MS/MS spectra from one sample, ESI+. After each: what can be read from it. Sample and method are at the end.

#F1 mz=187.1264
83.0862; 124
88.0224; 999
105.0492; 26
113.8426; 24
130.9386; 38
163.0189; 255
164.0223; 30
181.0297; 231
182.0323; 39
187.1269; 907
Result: Fragments with one fitting formula: 83.0862 C6H11+. Eluted at 2177 s.

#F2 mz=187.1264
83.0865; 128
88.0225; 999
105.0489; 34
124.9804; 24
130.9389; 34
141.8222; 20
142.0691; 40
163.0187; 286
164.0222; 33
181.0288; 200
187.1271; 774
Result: Fragments with one fitting formula: 83.0865 C6H11+. Eluted at 2166 s.

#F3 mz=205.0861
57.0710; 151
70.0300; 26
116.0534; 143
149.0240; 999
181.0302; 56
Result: No confident match or formula. Eluted at 2166 s.

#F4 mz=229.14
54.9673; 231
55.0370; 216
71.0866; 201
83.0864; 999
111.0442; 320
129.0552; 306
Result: Not annotated. Eluted at 2165 s.

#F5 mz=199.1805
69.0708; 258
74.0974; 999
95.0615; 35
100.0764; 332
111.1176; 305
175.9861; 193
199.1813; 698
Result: Fragments with one fitting formula: 111.1176 C8H15+, 100.0764 C5H10NO+, 74.0974 C4H12N+. Eluted at 2180 s.

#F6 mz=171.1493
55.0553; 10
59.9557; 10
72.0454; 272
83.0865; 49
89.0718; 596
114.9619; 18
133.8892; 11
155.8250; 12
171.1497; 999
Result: Fragments with one fitting formula: 89.0718 C3H9N2O+, 83.0865 C6H11+, 72.0454 C3H6NO+. Eluted at 2171 s.

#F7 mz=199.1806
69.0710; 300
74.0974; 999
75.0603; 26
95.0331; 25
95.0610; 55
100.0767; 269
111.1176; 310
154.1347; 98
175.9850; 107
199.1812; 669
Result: Fragments with one fitting formula: 111.1176 C8H15+, 100.0767 C5H10NO+, 74.0974 C4H12N+. Eluted at 2170 s.

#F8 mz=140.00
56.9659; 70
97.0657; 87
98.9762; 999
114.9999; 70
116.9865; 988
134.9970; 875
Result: Likely inorganic or metal-containing ion. Estimated probability 0.80. Eluted at 2172 s.

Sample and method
Organism: Geodermatophilaceae_bacterium
MS platform: Q Exactive
Preparation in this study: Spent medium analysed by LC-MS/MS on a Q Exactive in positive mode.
Material: spent medium
Treatment: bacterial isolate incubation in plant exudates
Method: Q Exactive, positive mode, LC-MS/MS
Strain: URHB0062
Dataset: Avena isolates exudates uptake
Keywords: Avena, isolates, exudates, uptake
Accession: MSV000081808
